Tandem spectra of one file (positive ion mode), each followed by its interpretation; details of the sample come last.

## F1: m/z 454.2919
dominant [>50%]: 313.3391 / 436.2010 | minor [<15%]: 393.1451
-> Tentative composition C21H45NO7P+. Some main peaks are unassigned, so the spectrum may be mixed. Observed at 83.6 min. Energy setting: 35.

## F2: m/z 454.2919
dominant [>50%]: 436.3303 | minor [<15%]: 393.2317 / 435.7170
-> Tentative composition C21H45NO7P+. Some main peaks are unassigned, so the spectrum may be mixed. Observed at 83.7 min. Energy setting: 35.

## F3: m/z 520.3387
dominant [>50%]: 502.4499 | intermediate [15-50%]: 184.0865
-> Tentative composition C26H51NO7P+. A better scan would help confirm this. Some main peaks are unassigned, so the spectrum may be mixed. Observed at 83.4 min. Energy setting: 35.

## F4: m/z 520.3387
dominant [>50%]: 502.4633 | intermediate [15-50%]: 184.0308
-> Tentative composition C26H51NO7P+. A better scan would help confirm this. Some main peaks are unassigned, so the spectrum may be mixed. Observed at 83.0 min. Energy setting: 35.

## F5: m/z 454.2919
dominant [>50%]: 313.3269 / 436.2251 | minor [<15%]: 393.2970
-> Tentative composition C21H45NO7P+. Some main peaks are unassigned, so the spectrum may be mixed. Observed at 83.6 min. Energy setting: 35.

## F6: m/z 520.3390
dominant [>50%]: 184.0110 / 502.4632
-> Tentative composition C26H51NO7P+. A better scan would help confirm this. Some main peaks are unassigned, so the spectrum may be mixed. Observed at 82.4 min. Energy setting: 35.

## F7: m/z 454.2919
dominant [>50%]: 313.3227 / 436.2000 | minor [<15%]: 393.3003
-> Tentative composition C21H45NO7P+. A better scan would help confirm this. Some main peaks are unassigned, so the spectrum may be mixed. Observed at 83.6 min. Energy setting: 35.

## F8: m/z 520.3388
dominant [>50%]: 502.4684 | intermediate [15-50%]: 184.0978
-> Tentative composition C26H51NO7P+. A better scan would help confirm this. Some main peaks are unassigned, so the spectrum may be mixed. Observed at 83.0 min. Energy setting: 35.

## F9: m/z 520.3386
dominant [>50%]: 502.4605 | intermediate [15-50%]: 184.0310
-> Tentative composition C26H51NO7P+. A better scan would help confirm this. Some main peaks are unassigned, so the spectrum may be mixed. Observed at 83.3 min. Energy setting: 35.

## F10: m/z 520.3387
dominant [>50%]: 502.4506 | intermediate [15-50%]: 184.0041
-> Tentative composition C26H51NO7P+. A better scan would help confirm this. Some main peaks are unassigned, so the spectrum may be mixed. Observed at 83.3 min. Energy setting: 35.

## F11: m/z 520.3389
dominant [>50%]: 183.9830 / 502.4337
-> Tentative composition C26H51NO7P+. A better scan would help confirm this. Some main peaks are unassigned, so the spectrum may be mixed. Observed at 82.4 min. Energy setting: 35.

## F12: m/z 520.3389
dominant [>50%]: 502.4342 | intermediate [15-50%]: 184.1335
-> Tentative composition C26H51NO7P+. Some main peaks are unassigned, so the spectrum may be mixed. Observed at 83.1 min. Energy setting: 35.

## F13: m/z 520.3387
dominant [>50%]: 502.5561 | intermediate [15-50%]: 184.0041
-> Tentative composition C26H51NO7P+. A better scan would help confirm this. Some main peaks are unassigned, so the spectrum may be mixed. Observed at 83.4 min. Energy setting: 35.

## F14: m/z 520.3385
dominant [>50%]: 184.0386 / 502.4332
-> Tentatively the lipid LPC 18:2 (C26H51NO7P, [M]+). A better scan would help confirm this. Confidence 0.67. Observed at 82.5 min. Energy setting: 35.
Peak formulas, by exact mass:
184.0386 C11H6NO2+

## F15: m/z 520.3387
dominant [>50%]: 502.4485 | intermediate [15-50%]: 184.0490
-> Tentative composition C26H51NO7P+. A better scan would help confirm this. Some main peaks are unassigned, so the spectrum may be mixed. Observed at 83.2 min. Energy setting: 35.

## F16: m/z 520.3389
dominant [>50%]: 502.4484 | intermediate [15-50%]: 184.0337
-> Tentative composition C26H51NO7P+. A better scan would help confirm this. Some main peaks are unassigned, so the spectrum may be mixed. Observed at 83.5 min. Energy setting: 35.

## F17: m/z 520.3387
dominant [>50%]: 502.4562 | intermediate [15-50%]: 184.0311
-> Tentative composition C26H51NO7P+. A better scan would help confirm this. Some main peaks are unassigned, so the spectrum may be mixed. Observed at 83.1 min. Energy setting: 35.

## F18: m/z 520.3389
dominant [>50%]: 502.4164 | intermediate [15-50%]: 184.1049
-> Tentative composition C26H51NO7P+. A better scan would help confirm this. Some main peaks are unassigned, so the spectrum may be mixed. Observed at 83.5 min. Energy setting: 35.

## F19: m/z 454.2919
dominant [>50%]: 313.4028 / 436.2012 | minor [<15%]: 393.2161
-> Tentative composition C21H45NO7P+. A better scan would help confirm this. Some main peaks are unassigned, so the spectrum may be mixed. Observed at 83.7 min. Energy setting: 35.

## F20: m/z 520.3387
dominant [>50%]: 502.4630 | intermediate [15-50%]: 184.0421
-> Tentative composition C26H51NO7P+. A better scan would help confirm this. Some main peaks are unassigned, so the spectrum may be mixed. Observed at 83.2 min. Energy setting: 35.

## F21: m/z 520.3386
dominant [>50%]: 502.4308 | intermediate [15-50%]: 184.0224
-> Tentative composition C26H51NO7P+. A better scan would help confirm this. Some main peaks are unassigned, so the spectrum may be mixed. Observed at 83.3 min. Energy setting: 35.

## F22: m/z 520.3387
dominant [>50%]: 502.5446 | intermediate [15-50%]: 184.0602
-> Tentative composition C26H51NO7P+. Some main peaks are unassigned, so the spectrum may be mixed. Observed at 82.8 min. Energy setting: 35.

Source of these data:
Listed for the study as a whole: Petroselinum crispum, blank sample
Mass spectrometer: LTQ-FT (Thermo Fisher Scientific)
This injection: tissue: root; organism: Petroselinum crispum; treatment: cultivation shelf grown, 34S labeled; cultivar: Paramount
Title: LC-MS analysis of parsley
